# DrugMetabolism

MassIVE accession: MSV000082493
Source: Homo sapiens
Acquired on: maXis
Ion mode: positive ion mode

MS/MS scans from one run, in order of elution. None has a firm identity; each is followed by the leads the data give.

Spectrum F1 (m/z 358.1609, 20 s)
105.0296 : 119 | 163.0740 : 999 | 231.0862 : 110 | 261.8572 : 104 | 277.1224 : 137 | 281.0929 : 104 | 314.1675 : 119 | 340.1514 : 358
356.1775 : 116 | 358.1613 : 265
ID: Losses from the precursor: H2O to 340.1514, CO2 to 314.1675. Formula candidates: C15H24N3O7+, score 0.39.

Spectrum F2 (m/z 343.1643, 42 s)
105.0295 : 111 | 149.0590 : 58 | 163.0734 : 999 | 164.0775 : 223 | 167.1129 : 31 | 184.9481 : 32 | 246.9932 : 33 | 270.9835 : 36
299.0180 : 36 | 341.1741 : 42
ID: Formula candidates: C19H23N2O4+, score 0.45.

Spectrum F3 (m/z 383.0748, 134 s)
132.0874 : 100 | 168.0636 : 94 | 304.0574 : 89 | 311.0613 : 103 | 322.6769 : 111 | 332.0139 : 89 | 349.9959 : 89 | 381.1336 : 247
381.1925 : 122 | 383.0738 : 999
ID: Ion formula probably C18H16NaO8+. Another ion of the same compound would help confirm this.

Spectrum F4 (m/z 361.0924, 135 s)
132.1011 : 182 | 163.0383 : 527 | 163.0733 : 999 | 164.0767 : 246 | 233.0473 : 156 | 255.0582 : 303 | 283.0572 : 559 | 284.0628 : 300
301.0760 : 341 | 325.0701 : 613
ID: Ion formula probably C18H17O8+. This scan alone may not settle the call. Estimated probability 0.75.
Annotated peaks: 163.0383 C9H7O3+; 163.0733 C10H11O2+; 283.0572 C16H11O5+ (C2H6O3 lost); 325.0701 C18H13O6+ (2 H2O lost)

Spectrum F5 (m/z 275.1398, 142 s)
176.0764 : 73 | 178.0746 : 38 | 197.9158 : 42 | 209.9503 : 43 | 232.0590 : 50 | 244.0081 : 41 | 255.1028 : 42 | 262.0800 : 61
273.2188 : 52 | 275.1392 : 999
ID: Ion formula probably C15H19N2O3+. This scan alone may not settle the call.

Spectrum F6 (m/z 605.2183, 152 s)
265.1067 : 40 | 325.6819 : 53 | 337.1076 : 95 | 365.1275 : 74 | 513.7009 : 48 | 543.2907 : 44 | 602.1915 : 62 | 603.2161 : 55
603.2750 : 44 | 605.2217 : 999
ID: Ion formula probably C28H38NaO13+. This scan alone may not settle the call.

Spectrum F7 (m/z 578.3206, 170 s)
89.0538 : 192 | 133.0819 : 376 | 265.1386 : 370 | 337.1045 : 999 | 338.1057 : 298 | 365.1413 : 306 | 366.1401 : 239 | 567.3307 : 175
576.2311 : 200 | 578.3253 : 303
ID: Ion formula probably C28H44N5O8+. Another ion of the same compound would help confirm this. Estimated probability 0.68.
Annotated peaks: 265.1386 C10H21N2O6+; 337.1045 C15H17N2O7+; 365.1413 C16H21N4O6+; 366.1401 C15H20N5O6+

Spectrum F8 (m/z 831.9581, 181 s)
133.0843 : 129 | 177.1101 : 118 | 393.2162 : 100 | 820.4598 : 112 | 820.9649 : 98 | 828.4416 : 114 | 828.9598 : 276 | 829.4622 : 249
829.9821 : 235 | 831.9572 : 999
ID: No annotation.

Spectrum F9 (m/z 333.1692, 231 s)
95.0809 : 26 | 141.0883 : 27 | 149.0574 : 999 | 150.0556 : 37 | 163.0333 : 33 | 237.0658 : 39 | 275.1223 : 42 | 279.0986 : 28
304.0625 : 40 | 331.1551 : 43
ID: Ion formula probably C17H26NaO5+. Another ion of the same compound would help confirm this. Estimated probability 0.67.
Annotated peaks: 275.1223 C14H20NaO4+ (C3H6O lost)

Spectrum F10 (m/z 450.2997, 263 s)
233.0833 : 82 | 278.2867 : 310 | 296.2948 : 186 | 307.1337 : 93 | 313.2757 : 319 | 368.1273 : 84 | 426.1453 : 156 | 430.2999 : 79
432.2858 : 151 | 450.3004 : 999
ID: Ion formula probably C22H45NO6P+. This scan alone may not settle the call.

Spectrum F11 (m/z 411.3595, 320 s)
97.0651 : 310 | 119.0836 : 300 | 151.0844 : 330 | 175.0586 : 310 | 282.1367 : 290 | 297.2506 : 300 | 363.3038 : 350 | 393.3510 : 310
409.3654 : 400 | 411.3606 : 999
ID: Ion formula C29H47O+; adduct and structure open. This scan alone may not settle the call. Some main peaks are unassigned, so the spectrum may be mixed.

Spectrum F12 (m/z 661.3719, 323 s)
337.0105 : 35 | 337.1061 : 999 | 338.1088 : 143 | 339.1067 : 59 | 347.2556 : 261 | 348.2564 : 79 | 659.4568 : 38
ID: Formula candidates: C33H58O11P+, score 0.16.

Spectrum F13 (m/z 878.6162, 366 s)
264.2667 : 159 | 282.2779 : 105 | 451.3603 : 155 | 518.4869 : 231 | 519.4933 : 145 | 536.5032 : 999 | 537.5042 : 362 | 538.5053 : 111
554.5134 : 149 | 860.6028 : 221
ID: Tentatively the lipid Hex2Cer 34:1;O3 (C46H87NO14, [M+H]+). This scan alone may not settle the call. Estimated probability 0.79.
Annotated peaks: 264.2667 C18H34N+; 282.2779 C18H36NO+; 451.3603 C24H51O7+; 518.4869 C34H64NO2+; 536.5032 C34H66NO3+; 554.5134 C34H68NO4+; 860.6028 C46H86NO13+ (H2O lost)

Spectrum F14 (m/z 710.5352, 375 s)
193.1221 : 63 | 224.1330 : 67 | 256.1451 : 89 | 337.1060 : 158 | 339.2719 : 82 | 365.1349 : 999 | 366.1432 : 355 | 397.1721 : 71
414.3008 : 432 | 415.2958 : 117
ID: Ion formula probably C44H72NO6+. Estimated probability 0.53.
Annotated peaks: 193.1221 C12H17O2+; 337.1060 C20H17O5+; 365.1349 C22H21O5+; 414.3008 C26H40NO3+
Chance of each structure for C44H71NO6 [M+H]+: CCC=CCC=CCC=CCCCCCCCC(=O)OC1CCC2(C)C(CCC3C2CC(O)C2(C)C(C(C)CCC(=O)NCC(=O)O)CCC32)C1: 15%; something else: 85%

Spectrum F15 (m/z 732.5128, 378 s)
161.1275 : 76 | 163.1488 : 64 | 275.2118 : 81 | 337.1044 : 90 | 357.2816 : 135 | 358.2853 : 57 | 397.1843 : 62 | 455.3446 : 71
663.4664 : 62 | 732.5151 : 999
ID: Ion formula C44H71NNaO6+; adduct and structure open. Another ion of the same compound would help confirm this.

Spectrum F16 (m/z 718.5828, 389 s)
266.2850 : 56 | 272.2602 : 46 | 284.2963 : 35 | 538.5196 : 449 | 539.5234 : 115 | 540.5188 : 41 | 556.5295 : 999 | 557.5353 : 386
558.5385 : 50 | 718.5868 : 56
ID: Tentatively the lipid HexCer 34:0;O3 (C40H79NO9, [M+H]+). Estimated probability 0.57.
Annotated peaks: 266.2850 C18H36N+; 538.5196 C34H68NO3+; 556.5295 C34H70NO4+; 718.5868 C40H80NO9+ (precursor)

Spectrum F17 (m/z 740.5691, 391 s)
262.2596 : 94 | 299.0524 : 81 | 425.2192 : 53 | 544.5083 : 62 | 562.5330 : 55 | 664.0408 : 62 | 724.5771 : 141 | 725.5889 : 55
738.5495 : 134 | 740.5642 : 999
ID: Ion formula C40H79NNaO9+; adduct and structure open. Another ion of the same compound would help confirm this.

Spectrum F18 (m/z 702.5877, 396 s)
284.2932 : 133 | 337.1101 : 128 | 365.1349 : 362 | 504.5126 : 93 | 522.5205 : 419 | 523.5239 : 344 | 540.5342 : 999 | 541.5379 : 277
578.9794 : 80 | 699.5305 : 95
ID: Likely the lipid HexCer 34:0;O2 (C40H79NO8, [M+H]+). Estimated probability 0.74.
Annotated peaks: 284.2932 C18H38NO+; 504.5126 C34H66NO+; 522.5205 C34H68NO2+; 523.5239 C38H67+; 540.5342 C34H70NO3+

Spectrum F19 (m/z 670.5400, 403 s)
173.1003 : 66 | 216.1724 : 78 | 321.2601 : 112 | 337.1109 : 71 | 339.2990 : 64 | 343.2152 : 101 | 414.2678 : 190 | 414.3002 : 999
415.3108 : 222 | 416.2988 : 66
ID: Ion formula probably C42H72NO5+. Estimated probability 0.53.
Annotated peaks: 216.1724 C15H22N+; 321.2601 C17H37O5+; 414.3002 C26H40NO3+

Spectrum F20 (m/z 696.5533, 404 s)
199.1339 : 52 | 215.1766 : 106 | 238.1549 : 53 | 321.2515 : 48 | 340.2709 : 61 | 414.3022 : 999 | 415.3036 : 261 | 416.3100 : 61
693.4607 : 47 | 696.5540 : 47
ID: Ion formula probably C39H74N3O7+. Another ion of the same compound would help confirm this. Some main peaks are unassigned, so the spectrum may be mixed.

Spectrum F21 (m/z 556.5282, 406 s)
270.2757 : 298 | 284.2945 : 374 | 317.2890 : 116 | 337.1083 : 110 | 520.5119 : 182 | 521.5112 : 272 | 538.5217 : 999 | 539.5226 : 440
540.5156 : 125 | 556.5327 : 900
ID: C34H70NO4+; most likely C34H69NO4 as [M+H]+. No structure assigned. Estimated probability 0.74.
Annotated peaks: 270.2757 C17H36NO+; 284.2945 C18H38NO+; 520.5119 C34H66NO2+ (2 H2O lost); 538.5217 C34H68NO3+ (H2O lost); 556.5327 C34H70NO4+ (precursor)

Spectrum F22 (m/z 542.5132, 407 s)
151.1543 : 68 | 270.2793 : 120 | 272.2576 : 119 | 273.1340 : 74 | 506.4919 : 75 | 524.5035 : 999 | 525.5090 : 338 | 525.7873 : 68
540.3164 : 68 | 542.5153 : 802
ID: C33H68NO4+; most likely C33H67NO4 as [M+H]+. No structure assigned. Estimated probability 0.74.
Annotated peaks: 270.2793 C17H36NO+; 272.2576 C16H34NO2+; 506.4919 C33H64NO2+ (2 H2O lost); 524.5035 C33H66NO3+ (H2O lost); 542.5153 C33H68NO4+ (precursor)

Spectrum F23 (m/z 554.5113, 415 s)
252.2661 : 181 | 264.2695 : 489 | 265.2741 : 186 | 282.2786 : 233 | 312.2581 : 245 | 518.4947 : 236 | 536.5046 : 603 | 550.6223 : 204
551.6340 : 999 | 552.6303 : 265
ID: Ion formula probably C34H68NO4+. Some main peaks are unassigned, so the spectrum may be mixed.

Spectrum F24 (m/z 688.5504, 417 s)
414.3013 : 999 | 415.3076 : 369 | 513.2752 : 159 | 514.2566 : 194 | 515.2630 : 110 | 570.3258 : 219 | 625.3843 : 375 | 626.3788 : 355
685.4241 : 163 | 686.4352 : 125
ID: Ion formula probably C42H74NO6+. Some main peaks are unassigned, so the spectrum may be mixed.

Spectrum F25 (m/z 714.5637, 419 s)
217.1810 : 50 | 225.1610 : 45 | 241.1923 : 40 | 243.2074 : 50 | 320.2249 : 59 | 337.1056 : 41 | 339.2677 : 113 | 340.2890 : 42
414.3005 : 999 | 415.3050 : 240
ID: Ion formula probably C44H76NO6+. Estimated probability 0.53.
Annotated peaks: 225.1610 C17H21+; 243.2074 C18H27+; 339.2677 C24H35O+; 414.3005 C26H40NO3+

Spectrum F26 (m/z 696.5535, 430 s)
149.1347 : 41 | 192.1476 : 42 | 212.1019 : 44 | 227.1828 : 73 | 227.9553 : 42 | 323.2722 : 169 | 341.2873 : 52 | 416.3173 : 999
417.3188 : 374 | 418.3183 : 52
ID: Ion formula probably C44H74NO5+. Estimated probability 0.55.
Annotated peaks: 323.2722 C24H35+; 416.3173 C26H42NO3+
Chance of each structure for C44H73NO5 [M+H]+: CCCCCC=CCC=CCCCCCCCC(=O)OC1CCC2(C)C(CCC3C2CCC2(C)C(C(C)CCC(=O)NCC(=O)O)CCC32)C1: 12%; something else: 88%

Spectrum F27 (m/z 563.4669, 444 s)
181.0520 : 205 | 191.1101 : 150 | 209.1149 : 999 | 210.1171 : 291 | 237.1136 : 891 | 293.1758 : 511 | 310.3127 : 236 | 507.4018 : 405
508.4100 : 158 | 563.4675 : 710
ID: Losses from the precursor: C4H8 to 507.4018.
